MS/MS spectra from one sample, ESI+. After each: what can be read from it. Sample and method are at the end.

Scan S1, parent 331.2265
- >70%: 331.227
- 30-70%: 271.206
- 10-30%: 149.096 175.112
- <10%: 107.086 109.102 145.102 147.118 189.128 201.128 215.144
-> Likely formula C21H30O3 ([M+H]+, ion C21H31O3+). RT = 649 s

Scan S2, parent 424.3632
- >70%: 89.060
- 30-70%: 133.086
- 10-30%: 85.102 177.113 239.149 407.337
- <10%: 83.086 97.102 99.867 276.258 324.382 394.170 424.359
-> [M+NH4]+ of C22H46O6; probably Laureth-5, CCCCCCCCCCCCOCCOCCOCCOCCOCCO or a near isomer. Likely class: Organooxygen compounds. (p = 0.81). RT = 652 s.
Peak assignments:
  239.149: C10H23O6+
  97.102: C7H13+
  85.102: C6H13+
  83.086: C6H11+
Candidates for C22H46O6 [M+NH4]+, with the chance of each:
  81% Laureth-5, CCCCCCCCCCCCOCCOCCOCCOCCOCCO
  19% not listed

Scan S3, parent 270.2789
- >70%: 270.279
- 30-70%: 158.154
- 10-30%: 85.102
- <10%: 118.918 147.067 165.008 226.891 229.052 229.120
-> The ion is C17H36NO+. This scan alone may not settle the call. (p = 0.91). RT = 664 s.
Peak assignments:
  270.279: precursor
  158.154: C9H20NO+
  85.102: C6H13+
Candidates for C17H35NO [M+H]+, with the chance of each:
  7% Capsi-amide, CC(=O)NCCCCCCCCCCCCC(C)C
  3% N-(propan-2-yl)tetradecanamide, CCCCCCCCCCCCCC(=O)NC(C)C
  90% not listed

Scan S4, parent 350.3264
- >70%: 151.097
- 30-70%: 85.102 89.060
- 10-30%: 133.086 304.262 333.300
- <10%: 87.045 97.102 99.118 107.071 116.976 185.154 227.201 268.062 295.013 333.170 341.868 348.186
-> [M+NH4]+ of C19H40O4; a weak lead is 2-[2-(2-tridecoxyethoxy)ethoxy]ethanol, CCCCCCCCCCCCCOCCOCCOCCO or something close to it. Likely class: Organooxygen compounds. (p = 0.57). RT = 649 s.
Peak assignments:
  151.097: C6H15O4+
  107.071: C4H11O3+
  85.102: C6H13+
Candidates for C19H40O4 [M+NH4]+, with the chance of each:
  57% 2-[2-(2-tridecoxyethoxy)ethoxy]ethanol, CCCCCCCCCCCCCOCCOCCOCCO
  43% not listed

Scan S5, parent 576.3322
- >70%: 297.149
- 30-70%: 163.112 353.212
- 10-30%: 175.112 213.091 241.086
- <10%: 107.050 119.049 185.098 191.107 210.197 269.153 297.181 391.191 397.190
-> Low-mass fragments fit 163.112 C11H15O+, 107.050 C7H7O+. RT = 665 s

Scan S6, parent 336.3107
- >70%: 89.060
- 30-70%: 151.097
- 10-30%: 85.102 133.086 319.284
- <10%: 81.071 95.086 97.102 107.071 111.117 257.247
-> [M+NH4]+ of C18H38O4; probably Triethylene Glycol Monododecyl Ether, CCCCCCCCCCCCOCCOCCOCCO or a near isomer. Likely class: Organooxygen compounds. (p = 0.72). RT = 653 s.
Peak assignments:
  319.284: C18H39O4+ (loss of NH3)
  151.097: C6H15O4+
  107.071: C4H11O3+
  85.102: C6H13+
Candidates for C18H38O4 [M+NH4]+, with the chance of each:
  72% Triethylene Glycol Monododecyl Ether, CCCCCCCCCCCCOCCOCCOCCO
  6% 2-[2-[2-(10-methylundecoxy)ethoxy]ethoxy]ethanol, CC(C)CCCCCCCCCOCCOCCOCCO
  5% 2-[2-[2-(3-methylundecoxy)ethoxy]ethoxy]ethanol, CCCCCCCCC(C)CCOCCOCCOCCO
  4% 2-[2-[2-(9-methylundecoxy)ethoxy]ethoxy]ethanol, CCC(C)CCCCCCCCOCCOCCOCCO
  3% 2-[2-[2-(5-methylundecoxy)ethoxy]ethoxy]ethanol, CCCCCCC(C)CCCCOCCOCCOCCO
  10% not listed

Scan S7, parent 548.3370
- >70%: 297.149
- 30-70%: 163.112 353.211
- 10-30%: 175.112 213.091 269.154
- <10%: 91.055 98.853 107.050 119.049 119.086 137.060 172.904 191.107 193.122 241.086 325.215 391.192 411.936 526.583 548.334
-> Tentative formulas, best first: C34H46NO5+ 0.72. If C34H46NO5+: main product ions: 391.192 C25H27O4+, 353.211 C23H29O3+, 297.149 C19H21O3+, 269.154 C18H21O2+, 213.091 C14H13O2+, 175.112 C12H15O+, 163.112 C11H15O+, 119.049 C8H7O+, 107.050 C7H7O+. RT = 661 s

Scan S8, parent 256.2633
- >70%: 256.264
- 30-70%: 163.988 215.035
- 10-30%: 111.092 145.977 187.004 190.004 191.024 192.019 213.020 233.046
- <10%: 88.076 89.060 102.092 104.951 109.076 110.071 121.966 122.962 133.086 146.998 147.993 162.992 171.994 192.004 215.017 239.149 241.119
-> Ion formula probably C16H34NO+. This scan alone may not settle the call. Some main peaks are unassigned, so the spectrum may be mixed. RT = 669 s

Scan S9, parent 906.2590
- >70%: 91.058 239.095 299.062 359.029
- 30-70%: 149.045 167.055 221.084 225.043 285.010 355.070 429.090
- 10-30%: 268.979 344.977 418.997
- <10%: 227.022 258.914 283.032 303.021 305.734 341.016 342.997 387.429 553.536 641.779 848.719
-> Likely siloxane background ion. (p = 0.95). RT = 664 s

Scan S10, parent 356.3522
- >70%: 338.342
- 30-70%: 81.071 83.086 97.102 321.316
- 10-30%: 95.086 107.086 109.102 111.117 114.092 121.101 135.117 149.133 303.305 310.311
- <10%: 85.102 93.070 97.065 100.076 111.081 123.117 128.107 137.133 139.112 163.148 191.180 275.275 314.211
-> Likely formula C22H45NO2 ([M+H]+, ion C22H46NO2+). (p = 0.90). RT = 669 s.
Peak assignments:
  338.342: C22H44NO+ (loss of H2O)
  321.316: C22H41O+ (loss of H2O + NH3)
  310.311: C20H40NO+ (loss of C2H6O)
  303.305: C22H39+ (loss of 2 H2O + NH3)
  275.275: C20H35+ (loss of C2H11NO2)
  191.180: C14H23+
  163.148: C12H19+
  149.133: C11H17+
  139.112: C9H15O+
  137.133: C10H17+
  135.117: C10H15+
  128.107: C7H14NO+
  123.117: C9H15+
  121.101: C9H13+
  114.092: C6H12NO+
  111.117: C8H15+
  111.081: C7H11O+
  109.102: C8H13+
  107.086: C8H11+
  100.076: C5H10NO+
  97.102: C7H13+
  97.065: C6H9O+
  95.086: C7H11+
  93.070: C7H9+
  85.102: C6H13+
  83.086: C6H11+
  81.071: C6H9+

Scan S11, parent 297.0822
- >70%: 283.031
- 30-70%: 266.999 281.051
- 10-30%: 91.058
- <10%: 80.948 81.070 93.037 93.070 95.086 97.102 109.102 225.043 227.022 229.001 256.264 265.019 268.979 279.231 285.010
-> Reads as iron adduct ion (FeC10H25O4S+). (p = 0.68). RT = 650 s

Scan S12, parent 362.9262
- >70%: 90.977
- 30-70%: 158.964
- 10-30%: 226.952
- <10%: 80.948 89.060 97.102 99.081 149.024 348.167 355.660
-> Reads as salt cluster ion (C5H5O10Na6+). (p = 0.94). RT = 639 s

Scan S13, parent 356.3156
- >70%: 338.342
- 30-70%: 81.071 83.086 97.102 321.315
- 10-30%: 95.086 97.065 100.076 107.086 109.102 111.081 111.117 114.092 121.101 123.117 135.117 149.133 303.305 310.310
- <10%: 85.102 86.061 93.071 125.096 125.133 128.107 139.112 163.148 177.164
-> Likely formula C21H41NO3 ([M+H]+, ion C21H42NO3+). (p = 0.88). RT = 667 s.
Peak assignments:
  177.164: C13H21+
  163.148: C12H19+
  149.133: C11H17+
  139.112: C9H15O+
  135.117: C10H15+
  128.107: C7H14NO+
  125.133: C9H17+
  125.096: C8H13O+
  123.117: C9H15+
  121.101: C9H13+
  114.092: C6H12NO+
  111.117: C8H15+
  111.081: C7H11O+
  109.102: C8H13+
  107.086: C8H11+
  100.076: C5H10NO+
  97.102: C7H13+
  97.065: C6H9O+
  95.086: C7H11+
  93.071: C7H9+
  86.061: C4H8NO+
  85.102: C6H13+
  83.086: C6H11+
  81.071: C6H9+

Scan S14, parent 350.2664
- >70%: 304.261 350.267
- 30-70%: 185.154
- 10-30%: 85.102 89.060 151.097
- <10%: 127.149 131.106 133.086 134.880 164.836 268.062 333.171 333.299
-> The ion is C19H37NNaO3+. Another ion of the same compound would help confirm this. RT = 646 s

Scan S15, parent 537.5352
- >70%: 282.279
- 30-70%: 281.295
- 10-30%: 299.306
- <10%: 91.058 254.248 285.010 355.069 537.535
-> The ion is C34H69N2O2+. RT = 667 s

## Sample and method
Acquired on: Q Exactive
Run details: run type: blank
Dataset: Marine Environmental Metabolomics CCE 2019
